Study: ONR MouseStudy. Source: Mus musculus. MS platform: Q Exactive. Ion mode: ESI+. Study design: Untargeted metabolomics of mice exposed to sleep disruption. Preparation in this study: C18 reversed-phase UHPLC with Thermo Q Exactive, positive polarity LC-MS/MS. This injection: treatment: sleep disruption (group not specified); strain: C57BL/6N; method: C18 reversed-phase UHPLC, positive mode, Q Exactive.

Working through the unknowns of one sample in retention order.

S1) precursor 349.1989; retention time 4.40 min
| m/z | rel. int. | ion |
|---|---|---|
| 349.199 | 999 | C18H30NaO5+ precursor |
| 91.054 | 144 | C7H7+ |
| 189.112 | 135 | C9H17O4+ (C9H13NaO lost) |
| 119.086 | 122 | C9H11+ |
| 125.096 | 100 | C8H13O+ |
| 107.086 | 76 | C8H11+ |
| 256.263 | 76 |  |
| 109.101 | 73 | C8H13+ |
| 97.101 | 70 | C7H13+ |
| 173.117 | 68 | C9H17O3+ (C9H13NaO2 lost) |
-> Tentative composition C18H30NaO5+. A better scan would help confirm this.

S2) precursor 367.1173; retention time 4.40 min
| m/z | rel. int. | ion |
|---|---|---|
| 335.091 | 999 | C20H15O5+ (CH4O lost) |
| 336.094 | 279 |  |
| 307.096 | 189 | C19H15O4+ (C2H4O2 lost) |
| 289.085 | 179 | C19H13O3+ (C2H6O3 lost) |
| 261.091 | 135 | C18H13O2+ (C3H6O4 lost) |
| 367.115 | 113 | C21H19O6+ precursor |
| 317.080 | 89 | C20H13O4+ (CH6O2 lost) |
| 167.107 | 86 |  |
| 264.078 | 67 |  |
| 107.086 | 65 | C8H11+ |
-> Likely formula C21H18O6 ([M+H]+, ion C21H19O6+).

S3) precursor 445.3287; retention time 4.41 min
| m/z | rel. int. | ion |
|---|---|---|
| 425.219 | 999 |  |
| 119.085 | 805 | C9H11+ |
| 97.028 | 467 | C5H5O2+ |
| 425.720 | 452 |  |
| 95.086 | 421 | C7H11+ |
| 69.034 | 380 | C4H5O+ |
| 228.048 | 318 |  |
| 173.133 | 309 | C13H17+ |
| 133.101 | 268 | C10H13+ |
| 81.070 | 266 | C6H9+ |
-> Tentative composition C28H45O4+. A better scan would help confirm this.

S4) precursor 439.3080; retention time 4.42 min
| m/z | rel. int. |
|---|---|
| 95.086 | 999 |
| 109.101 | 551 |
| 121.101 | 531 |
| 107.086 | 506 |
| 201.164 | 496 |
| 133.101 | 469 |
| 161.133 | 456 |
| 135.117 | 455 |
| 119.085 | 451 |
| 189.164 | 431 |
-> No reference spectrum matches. No confident formula. Low-mass fragments fit 161.133 C12H17+, 135.117 C10H15+, 133.101 C10H13+, 119.085 C9H11+, 109.101 C8H13+, 107.086 C8H11+, 95.086 C7H11+.

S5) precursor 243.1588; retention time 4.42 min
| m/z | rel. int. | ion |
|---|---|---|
| 229.143 | 999 | C12H21O4+ (CH2 lost) |
| 147.117 | 683 | C11H15+ (C2H8O4 lost) |
| 165.127 | 324 | C11H17O+ (C2H6O3 lost) |
| 175.112 | 198 | C12H15O+ (CH8O3 lost) |
| 230.147 | 153 |  |
| 81.070 | 143 | C6H9+ (C7H14O4 lost) |
| 123.117 | 143 | C9H15+ (C4H8O4 lost) |
| 193.122 | 131 | C12H17O2+ (CH6O2 lost) |
| 157.101 | 115 | C12H13+ (CH10O4 lost) |
| 105.070 | 110 | C8H9+ (C5H14O4 lost) |
-> A weak lead: FA 12:2;O2 methyl ester, C13H22O4, [M+H]+.

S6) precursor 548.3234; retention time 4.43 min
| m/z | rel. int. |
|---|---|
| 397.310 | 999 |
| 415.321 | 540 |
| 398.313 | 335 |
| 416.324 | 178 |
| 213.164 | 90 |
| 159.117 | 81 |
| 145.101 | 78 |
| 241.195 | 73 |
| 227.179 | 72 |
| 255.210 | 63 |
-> Likely formula C27H46O8S ([M+NH4]+, ion C27H50NO8S+).

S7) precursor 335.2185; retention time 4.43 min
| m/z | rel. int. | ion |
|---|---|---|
| 335.219 | 999 | C18H32NaO4+ precursor |
| 80.050 | 47 |  |
| 145.101 | 29 | C11H13+ (C7H19NaO4 lost) |
| 107.085 | 25 | C8H11+ |
| 109.101 | 25 | C8H13+ |
| 121.101 | 21 |  |
| 163.112 | 20 | C11H15O+ (C7H17NaO3 lost) |
| 317.209 | 20 | C18H30NaO3+ (H2O lost) |
| 189.111 | 19 | C9H17O4+ (C9H15Na lost) |
| 95.085 | 18 | C7H11+ |
-> Likely formula C18H32O4 ([M+Na]+, ion C18H32NaO4+).

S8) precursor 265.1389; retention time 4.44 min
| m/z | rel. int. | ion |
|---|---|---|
| 265.141 | 999 | C13H22NaO4+ precursor |
| 87.044 | 199 | C4H7O2+ (C9H15NaO2 lost) |
| 95.086 | 176 | C7H11+ (C6H11NaO4 lost) |
| 81.070 | 175 | C6H9+ (C7H13NaO4 lost) |
| 67.055 | 155 | C5H7+ (C8H15NaO4 lost) |
| 109.101 | 108 | C8H13+ (C5H9NaO4 lost) |
| 107.085 | 105 | C8H11+ (C5H11NaO4 lost) |
| 93.070 | 92 | C7H9+ (C6H13NaO4 lost) |
| 121.101 | 86 |  |
| 79.054 | 43 | C6H7+ (C7H15NaO4 lost) |
-> Likely formula C13H22O4 ([M+Na]+, ion C13H22NaO4+).

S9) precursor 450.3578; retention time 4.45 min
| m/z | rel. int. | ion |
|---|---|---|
| 397.310 | 999 | C27H41O2+ (2 H2O + NH3 lost) |
| 398.314 | 345 |  |
| 415.321 | 320 | C27H43O3+ (H2O + NH3 lost) |
| 416.324 | 119 |  |
| 159.117 | 104 | C12H15+ |
| 213.164 | 98 | C16H21+ |
| 145.101 | 98 | C11H13+ |
| 227.179 | 86 | C17H23+ |
| 97.101 | 80 | C7H13+ |
| 255.210 | 78 |  |
-> Likely formula C27H44O4 ([M+NH4]+, ion C27H48NO4+).
Chance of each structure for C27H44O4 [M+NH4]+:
- 3beta,7alpha-Dihydroxy-5-cholestenoate, CC(CCCC(C)C1CCC2C3C(O)C=C4CC(O)CCC4(C)C3CCC12C)C(=O)O, p=17%
- CC(CCCC(C)C1CCC2C3=CCC4CC(O)CCC4(C)C3CC(O)C21C)C(=O)O (in silico), p=3%
- other, p=80%

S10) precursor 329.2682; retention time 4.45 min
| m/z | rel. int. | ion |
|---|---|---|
| 279.231 | 999 | C18H31O2+ (CH6O2 lost) |
| 121.028 | 826 |  |
| 95.085 | 727 | C7H11+ |
| 81.070 | 689 | C6H9+ |
| 109.101 | 475 | C8H13+ |
| 107.086 | 432 | C8H11+ |
| 67.055 | 372 | C5H7+ |
| 69.070 | 324 | C5H9+ |
| 275.200 | 318 |  |
| 125.096 | 311 | C8H13O+ |
-> Likely formula C19H36O4 ([M+H]+, ion C19H37O4+).

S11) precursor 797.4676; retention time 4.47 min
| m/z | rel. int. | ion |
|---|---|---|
| 141.018 | 999 | C6H5O4+ |
| 423.362 | 552 | C30H47O+ |
| 203.179 | 433 | C15H23+ |
| 95.085 | 383 | C7H11+ |
| 109.101 | 382 | C8H13+ |
| 441.373 | 380 | C30H49O2+ |
| 85.028 | 310 | C4H5O2+ |
| 163.060 | 236 | C6H11O5+ |
| 135.117 | 233 | C10H15+ |
| 189.164 | 233 | C14H21+ |
-> Tentatively Soyasaponin III, CC1(C)CC(O)C2(C)CCC3(C)C(=CCC4C5(C)CCC(OC6OC(C(=O)O)C(O)C(O)C6OC6OC(CO)C(O)C(O)C6O)C(C)(CO)C5CCC43C)C2C1 or a related isomer (C42H68O14, [M+H]+).
Chance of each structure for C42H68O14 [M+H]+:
- Soyasaponin III, CC1(C)CC(O)C2(C)CCC3(C)C(=CCC4C5(C)CCC(OC6OC(C(=O)O)C(O)C(O)C6OC6OC(CO)C(O)C(O)C6O)C(C)(CO)C5CCC43C)C2C1, p=29%
- other, p=71%

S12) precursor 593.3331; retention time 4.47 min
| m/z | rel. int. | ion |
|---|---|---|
| 180.102 | 999 | C10H14NO2+ |
| 303.169 | 469 | C17H23N2O3+ |
| 124.076 | 101 | C7H10NO+ |
| 181.105 | 91 |  |
| 304.173 | 80 |  |
| 344.172 | 47 |  |
| 468.249 | 43 | C26H34N3O5+ (C7H11NO lost) |
| 343.164 | 34 |  |
-> Tentatively Urobilinogen, CCC1=C(C)C(Cc2[nH]c(Cc3[nH]c(CC4NC(=O)C(C)=C4CC)c(C)c3CCC(=O)O)c(CCC(=O)O)c2C)NC1=O (C33H44N4O6, [M+H]+).
Chance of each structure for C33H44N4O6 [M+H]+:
- Urobilinogen, CCC1=C(C)C(Cc2[nH]c(Cc3[nH]c(CC4NC(=O)C(C)=C4CC)c(C)c3CCC(=O)O)c(CCC(=O)O)c2C)NC1=O, p=65%
- CCC1=C(C)C(Cc2[nH]c(Cc3[nH]c(CC4NC(=O)C(CC)=C4C)c(C)c3CCC(=O)O)c(CCC(=O)O)c2C)NC1=O, p=6%
- other, p=29%

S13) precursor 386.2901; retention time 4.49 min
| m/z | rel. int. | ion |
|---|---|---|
| 386.290 | 999 | C21H40NO5+ precursor |
| 95.086 | 743 | C7H11+ |
| 369.242 | 712 |  |
| 109.101 | 574 | C8H13+ |
| 81.070 | 353 | C6H9+ |
| 83.086 | 264 | C6H11+ |
| 183.174 | 235 | C12H23O+ |
| 311.199 | 230 |  |
| 165.164 | 178 | C12H21+ |
| 67.055 | 172 | C5H7+ |
-> Tentative composition C21H40NO5+.

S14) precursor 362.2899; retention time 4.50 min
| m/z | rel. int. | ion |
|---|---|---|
| 173.117 | 999 | C9H17O3+ (C10H23NO2 lost) |
| 187.133 | 661 | C10H19O3+ (C9H21NO2 lost) |
| 109.101 | 553 | C8H13+ |
| 277.216 | 489 | C18H29O2+ (CH11NO3 lost) |
| 195.138 | 453 | C12H19O2+ (C7H21NO3 lost) |
| 155.107 | 430 | C9H15O2+ |
| 203.127 | 380 | C10H19O4+ (C9H21NO lost) |
| 67.055 | 377 | C5H7+ |
| 125.096 | 376 | C8H13O+ |
| 149.132 | 350 | C11H17+ |
-> Likely formula C19H36O5 ([M+NH4]+, ion C19H40NO5+).

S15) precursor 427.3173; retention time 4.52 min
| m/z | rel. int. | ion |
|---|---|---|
| 427.321 | 999 | C26H44NaO3+ precursor |
| 409.308 | 655 | C26H42NaO2+ (H2O lost) |
| 397.256 | 614 |  |
| 228.105 | 610 |  |
| 109.101 | 589 | C8H13+ |
| 95.085 | 579 | C7H11+ |
| 148.004 | 573 |  |
| 81.070 | 545 | C6H9+ |
| 159.117 | 447 | C12H15+ |
| 107.085 | 438 | C8H11+ |
-> Likely formula C26H44O3 ([M+Na]+, ion C26H44NaO3+).
Chance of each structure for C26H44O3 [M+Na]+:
- CC(CCCC(C)(C)O)C1CCC2C(=CC=C3CC(O)CC(O)C3)CCCC21C, p=31%
- CC(C)CCC(C)C1CCC2C3C(CCC12C)C1(C)CCC(O)CC1(O)C3C=O, p=5%
- other, p=64%

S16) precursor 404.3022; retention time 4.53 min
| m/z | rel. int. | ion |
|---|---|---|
| 228.048 | 999 |  |
| 59.061 | 444 |  |
| 229.143 | 375 | C12H21O4+ (C9H21NO2 lost) |
| 109.101 | 368 | C8H13+ |
| 81.070 | 314 | C6H9+ |
| 95.086 | 295 | C7H11+ |
| 269.174 | 274 |  |
| 67.055 | 253 | C5H7+ |
| 93.070 | 203 | C7H9+ |
| 107.085 | 200 | C8H11+ |
-> Likely formula C21H38O6 ([M+NH4]+, ion C21H42NO6+).

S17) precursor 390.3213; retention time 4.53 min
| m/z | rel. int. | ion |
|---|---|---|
| 149.023 | 999 |  |
| 355.263 | 397 |  |
| 327.268 | 256 |  |
| 353.247 | 250 |  |
| 95.086 | 239 | C7H11+ |
| 107.085 | 225 | C8H11+ |
| 121.101 | 207 |  |
| 81.070 | 196 | C6H9+ |
| 133.101 | 195 | C10H13+ |
| 159.117 | 189 | C12H15+ |
-> Likely formula C21H40O5 ([M+NH4]+, ion C21H44NO5+). A better scan would help confirm this.

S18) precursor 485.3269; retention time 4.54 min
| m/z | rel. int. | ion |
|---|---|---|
| 162.112 | 999 |  |
| 140.068 | 839 |  |
| 95.085 | 302 | C7H11+ |
| 159.117 | 261 | C12H15+ |
| 201.163 | 254 | C15H21+ |
| 187.148 | 250 | C14H19+ |
| 145.101 | 247 | C11H13+ |
| 173.132 | 234 | C13H17+ |
| 119.085 | 219 | C9H11+ |
| 175.148 | 206 | C13H19+ |
-> Ion formula C30H45O5+; adduct and structure open.

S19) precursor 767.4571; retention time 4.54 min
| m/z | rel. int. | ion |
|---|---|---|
| 141.018 | 999 | C6H5O4+ |
| 423.362 | 732 | C30H47O+ |
| 441.373 | 582 | C30H49O2+ |
| 203.179 | 560 | C15H23+ |
| 95.086 | 531 | C7H11+ |
| 109.101 | 491 | C8H13+ |
| 189.164 | 329 | C14H21+ |
| 217.195 | 313 | C16H25+ |
| 135.117 | 292 | C10H15+ |
| 163.148 | 292 | C12H19+ |
-> [M+H]+ of C41H66O13; probably Soyasaponin IV, CC1(C)CC(O)C2(C)CCC3(C)C(=CCC4C5(C)CCC(OC6OC(C(=O)O)C(O)C(O)C6OC6OCC(O)C(O)C6O)C(C)(CO)C5CCC43C)C2C1 or a near isomer.
Chance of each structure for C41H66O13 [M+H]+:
- Soyasaponin IV, CC1(C)CC(O)C2(C)CCC3(C)C(=CCC4C5(C)CCC(OC6OC(C(=O)O)C(O)C(O)C6OC6OCC(O)C(O)C6O)C(C)(CO)C5CCC43C)C2C1, p=18%
- other, p=82%

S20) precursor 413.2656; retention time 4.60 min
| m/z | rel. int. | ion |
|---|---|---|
| 413.266 | 999 | C24H38NaO4+ precursor |
| 271.227 | 434 | C16H31O3+ (C8H7NaO lost) |
| 85.028 | 171 | C4H5O2+ |
| 95.086 | 157 | C7H11+ |
| 81.070 | 136 | C6H9+ |
| 395.294 | 121 |  |
| 109.101 | 108 | C8H13+ |
| 272.230 | 98 |  |
| 107.086 | 98 | C8H11+ |
| 159.117 | 87 | C12H15+ |
-> Tentative composition C24H38NaO4+. A better scan would help confirm this.
Chance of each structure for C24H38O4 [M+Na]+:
- 12-Ketolithocholic acid, CC(CCC(=O)O)C1CCC2C3CCC4CC(O)CCC4(C)C3CC(=O)C12C, p=13%
- 3a,7k-chenodeoxy-cholic-acid, CC(CCC(=O)O)C1CCC2C3C(=O)CC4CC(O)CCC4(C)C3CCC12C, p=6%
- CC(CCC(=O)O)C1CCC2C3CC(=O)C4CC(O)CCC4(C)C3CCC12C, p=4%
- other, p=77%

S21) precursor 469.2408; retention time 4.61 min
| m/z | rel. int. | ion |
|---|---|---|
| 469.240 | 999 | C22H38NaO9+ precursor |
| 140.068 | 242 |  |
| 225.110 | 223 | C10H18NaO4+ |
| 281.136 | 112 | C13H22NaO5+ (C9H16O4 lost) |
| 277.215 | 105 |  |
| 267.120 | 95 | C12H20NaO5+ |
| 211.094 | 92 | C9H16NaO4+ |
| 125.096 | 85 | C8H13O+ |
| 189.112 | 84 | C9H17O4+ |
| 83.086 | 76 | C6H11+ |
-> Likely formula C22H38O9 ([M+Na]+, ion C22H38NaO9+). This ion alone may not settle the call.

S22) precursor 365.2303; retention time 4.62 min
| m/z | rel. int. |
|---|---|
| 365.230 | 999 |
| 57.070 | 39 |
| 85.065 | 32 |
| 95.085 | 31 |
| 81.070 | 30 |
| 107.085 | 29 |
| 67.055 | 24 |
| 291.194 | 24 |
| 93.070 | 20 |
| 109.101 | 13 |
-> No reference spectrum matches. No confident formula. Low-mass fragments fit 109.101 C8H13+, 107.085 C8H11+, 95.085 C7H11+, 93.070 C7H9+, 81.070 C6H9+, 67.055 C5H7+, 57.070 C4H9+.

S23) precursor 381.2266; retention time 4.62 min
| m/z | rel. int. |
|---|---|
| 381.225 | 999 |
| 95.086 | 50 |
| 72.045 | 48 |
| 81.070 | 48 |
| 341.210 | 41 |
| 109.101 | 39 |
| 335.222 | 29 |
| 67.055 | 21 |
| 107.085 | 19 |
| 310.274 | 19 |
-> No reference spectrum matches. Ranked ion formulas (unconfirmed): C22H29N4O2+, score 0.30. Neutral losses: CH2O2 to 335.222. Low-mass fragments fit 109.101 C8H13+, 107.085 C8H11+, 95.086 C7H11+, 81.070 C6H9+, 72.045 C3H6NO+, 67.055 C5H7+.

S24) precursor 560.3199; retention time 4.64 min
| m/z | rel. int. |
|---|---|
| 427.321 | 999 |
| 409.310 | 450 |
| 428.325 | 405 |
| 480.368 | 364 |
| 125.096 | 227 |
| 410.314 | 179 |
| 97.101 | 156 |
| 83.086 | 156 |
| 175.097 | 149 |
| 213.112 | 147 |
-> Ion formula C28H50NO8S+; adduct and structure open.

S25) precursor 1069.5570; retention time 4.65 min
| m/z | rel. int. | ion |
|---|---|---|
| 145.049 | 999 | C6H9O4+ |
| 85.028 | 903 | C4H5O2+ |
| 423.362 | 900 | C30H47O+ |
| 127.039 | 589 | C6H7O3+ |
| 141.018 | 390 | C6H5O4+ |
| 95.085 | 380 | C7H11+ |
| 201.163 | 328 | C15H21+ |
| 203.179 | 312 | C15H23+ |
| 217.195 | 300 | C16H25+ |
| 109.101 | 299 | C8H13+ |
-> [M+H]+ of C54H84O21; probably Soyasaponin bg, CC1=C(O)C(=O)CC(OC2CC(C)(C)CC3C4=CCC5C6(C)CCC(OC7OC(C(=O)O)C(O)C(O)C7OC7OC(CO)C(O)C(O)C7OC7OC(C)C(O)C(O)C7O)C(C)(CO)C6CCC5(C)C4(C)CCC23C)O1 or a near isomer.
Chance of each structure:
- Soyasaponin bg, CC1=C(O)C(=O)CC(OC2CC(C)(C)CC3C4=CCC5C6(C)CCC(OC7OC(C(=O)O)C(O)C(O)C7OC7OC(CO)C(O)C(O)C7OC7OC(C)C(O)C(O)C7O)C(C)(CO)C6CCC5(C)C4(C)CCC23C)O1 as [M+H]+, p=21%
- Primulic acid, CC1OC(OC2C(OC3CCC4(C)C(CCC5(C)C4CC=C4C6CC(C)(C)CCC6(CO)C(O)CC45C)C3(C)C)OC(C(=O)O)C(OC3OC(COC4OC(CO)C(O)C(O)C4O)C(O)C(O)C3O)C2O)C(O)C(O)C1O as [M+H-2H2O]+, p=3%
- other, p=76%

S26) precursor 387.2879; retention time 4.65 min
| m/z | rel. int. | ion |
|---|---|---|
| 126.022 | 999 |  |
| 369.279 | 706 | C25H37O2+ (H2O lost) |
| 81.070 | 425 | C6H9+ |
| 161.133 | 396 | C12H17+ |
| 85.029 | 383 | C4H5O2+ |
| 159.117 | 380 | C12H15+ |
| 95.086 | 372 | C7H11+ |
| 109.101 | 318 | C8H13+ |
| 121.101 | 260 |  |
| 370.283 | 255 |  |
-> Ion formula C25H39O3+; adduct and structure open.

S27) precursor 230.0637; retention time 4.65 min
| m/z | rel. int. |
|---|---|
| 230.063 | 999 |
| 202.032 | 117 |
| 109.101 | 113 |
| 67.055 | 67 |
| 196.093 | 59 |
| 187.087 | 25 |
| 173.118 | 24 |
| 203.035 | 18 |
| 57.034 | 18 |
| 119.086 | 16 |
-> Ion formula C13H12NOS+; adduct and structure open. A better scan would help confirm this.

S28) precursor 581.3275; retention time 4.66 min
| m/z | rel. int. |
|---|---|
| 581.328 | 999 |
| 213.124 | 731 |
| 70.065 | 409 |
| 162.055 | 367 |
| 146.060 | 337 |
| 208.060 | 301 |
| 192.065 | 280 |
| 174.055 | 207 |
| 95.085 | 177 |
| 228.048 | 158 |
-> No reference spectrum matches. No confident formula. Low-mass fragments fit 95.085 C7H11+, 70.065 C4H8N+. Possible markers: 70.065 (proline immonium).

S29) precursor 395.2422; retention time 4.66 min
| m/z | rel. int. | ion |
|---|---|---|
| 395.241 | 999 | C20H36NaO6+ precursor |
| 353.201 | 194 |  |
| 159.117 | 97 | C12H15+ |
| 95.085 | 95 | C7H11+ |
| 149.133 | 82 | C11H17+ |
| 109.101 | 79 | C8H13+ |
| 81.070 | 78 | C6H9+ |
| 359.217 | 77 |  |
| 69.070 | 42 | C5H9+ |
| 121.101 | 41 |  |
-> Likely formula C20H36O6 ([M+Na]+, ion C20H36NaO6+). A better scan would help confirm this.

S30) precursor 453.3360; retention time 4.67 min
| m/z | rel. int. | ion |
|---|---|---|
| 140.068 | 999 |  |
| 95.086 | 161 | C7H11+ |
| 109.101 | 150 | C8H13+ |
| 187.148 | 128 | C14H19+ |
| 453.339 | 128 | C30H45O3+ precursor |
| 133.101 | 125 | C10H13+ |
| 201.164 | 123 | C15H21+ |
| 121.101 | 109 |  |
| 107.086 | 109 | C8H11+ |
| 119.086 | 108 | C9H11+ |
-> Ion formula C30H45O3+; adduct and structure open.

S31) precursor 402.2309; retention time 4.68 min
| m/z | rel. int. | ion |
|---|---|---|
| 277.216 | 999 | C18H29O2+ (C2H7NO3S lost) |
| 126.022 | 623 | C2H8NO3S+ |
| 121.101 | 292 |  |
| 135.117 | 233 | C10H15+ |
| 278.219 | 230 |  |
| 95.086 | 221 | C7H11+ |
| 81.070 | 204 | C6H9+ |
| 67.055 | 182 | C5H7+ |
| 402.231 | 181 | C20H36NO5S+ precursor |
| 93.070 | 178 | C7H9+ |
-> A weak lead: FA 18:3;O amide of taurine, C20H35NO5S, [M+H]+.

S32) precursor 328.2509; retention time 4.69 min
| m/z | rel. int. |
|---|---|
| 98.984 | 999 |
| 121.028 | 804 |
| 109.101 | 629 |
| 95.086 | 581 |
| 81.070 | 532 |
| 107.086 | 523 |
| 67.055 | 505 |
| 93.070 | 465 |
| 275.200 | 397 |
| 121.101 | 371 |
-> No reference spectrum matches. No confident formula. Low-mass fragments fit 109.101 C8H13+, 107.086 C8H11+, 95.086 C7H11+, 93.070 C7H9+, 81.070 C6H9+, 67.055 C5H7+.

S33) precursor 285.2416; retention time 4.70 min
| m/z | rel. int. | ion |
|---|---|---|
| 95.086 | 999 | C7H11+ (C10H22O3 lost) |
| 69.070 | 987 | C5H9+ |
| 83.086 | 819 | C6H11+ |
| 81.070 | 803 | C6H9+ |
| 97.101 | 723 | C7H13+ (C10H20O3 lost) |
| 135.117 | 667 | C10H15+ (C7H18O3 lost) |
| 121.101 | 628 |  |
| 217.195 | 596 | C16H25+ (CH8O3 lost) |
| 109.101 | 527 | C8H13+ (C9H20O3 lost) |
| 235.206 | 459 | C16H27O+ (CH6O2 lost) |
-> Ion formula C17H33O3+; adduct and structure open.

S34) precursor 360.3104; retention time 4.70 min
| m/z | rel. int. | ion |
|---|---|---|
| 95.086 | 999 | C7H11+ |
| 81.070 | 985 | C6H9+ |
| 279.231 | 796 | C18H31O2+ (C2H11NO2 lost) |
| 109.101 | 615 | C8H13+ |
| 67.055 | 584 | C5H7+ |
| 121.101 | 431 |  |
| 123.117 | 427 | C9H15+ |
| 69.070 | 368 | C5H9+ |
| 83.086 | 367 | C6H11+ |
| 93.070 | 353 | C7H9+ |
-> Likely formula C20H38O4 ([M+NH4]+, ion C20H42NO4+).
